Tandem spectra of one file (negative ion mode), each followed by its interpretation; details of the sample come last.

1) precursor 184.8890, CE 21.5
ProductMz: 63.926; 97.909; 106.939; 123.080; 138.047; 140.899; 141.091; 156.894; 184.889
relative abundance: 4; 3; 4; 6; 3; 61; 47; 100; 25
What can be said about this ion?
Mass differences fit CO to 156.894, CO2 to 140.899. The spectrum may be mixed. Retention 2192 s.

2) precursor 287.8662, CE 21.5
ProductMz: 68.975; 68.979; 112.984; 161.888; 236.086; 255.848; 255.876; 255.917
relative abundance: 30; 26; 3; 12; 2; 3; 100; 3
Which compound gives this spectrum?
Likely inorganic or metal-containing ion. This scan alone may not settle the call. Estimated probability 0.78. Retention 2194 s.

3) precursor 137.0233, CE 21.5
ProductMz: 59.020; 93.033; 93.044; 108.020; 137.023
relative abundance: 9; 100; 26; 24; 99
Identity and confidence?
Likely inorganic or metal-containing ion. This scan alone may not settle the call. Estimated probability 0.78. Retention 2194 s.

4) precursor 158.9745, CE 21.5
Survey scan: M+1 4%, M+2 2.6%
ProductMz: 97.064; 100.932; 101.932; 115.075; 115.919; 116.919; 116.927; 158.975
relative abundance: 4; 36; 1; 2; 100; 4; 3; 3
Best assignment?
Likely inorganic or metal-containing ion. Estimated probability 0.80. Retention 2195 s.

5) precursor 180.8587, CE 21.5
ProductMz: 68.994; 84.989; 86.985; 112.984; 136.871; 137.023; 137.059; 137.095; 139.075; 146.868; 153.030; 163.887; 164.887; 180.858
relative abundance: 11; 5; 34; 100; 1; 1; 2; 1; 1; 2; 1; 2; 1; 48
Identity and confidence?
Likely inorganic or metal-containing ion. Estimated probability 0.80. The spectrum may be mixed. Retention 2195 s.

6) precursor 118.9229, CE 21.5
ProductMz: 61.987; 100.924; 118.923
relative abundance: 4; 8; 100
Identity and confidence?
Likely inorganic or metal-containing ion. This scan alone may not settle the call. Estimated probability 0.78. The spectrum may be mixed. Retention 2195 s.

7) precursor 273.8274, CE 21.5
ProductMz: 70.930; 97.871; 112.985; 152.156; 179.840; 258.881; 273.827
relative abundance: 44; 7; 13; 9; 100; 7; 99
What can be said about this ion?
Likely inorganic or metal-containing ion. This scan alone may not settle the call. Estimated probability 0.78. Retention 2196 s.

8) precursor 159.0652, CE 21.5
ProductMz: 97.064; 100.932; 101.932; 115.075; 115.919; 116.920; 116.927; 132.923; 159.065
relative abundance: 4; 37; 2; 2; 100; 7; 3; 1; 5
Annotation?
Likely inorganic or metal-containing ion. Estimated probability 0.80. The spectrum may be mixed. Retention 2197 s.

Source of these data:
Organism: Solanum lycopersicum
MS platform: Thermo Q Exactive Plus Orbitrap
Study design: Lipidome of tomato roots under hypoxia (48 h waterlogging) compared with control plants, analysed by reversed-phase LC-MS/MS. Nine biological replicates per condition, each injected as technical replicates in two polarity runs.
Sample metadata: treatment: hypoxia (48 h waterlogging); strain: Moneymaker; method: C30 reversed phase, negative mode; extract: isopropanol/chloroform/methanol lipid extraction; material: roots
Data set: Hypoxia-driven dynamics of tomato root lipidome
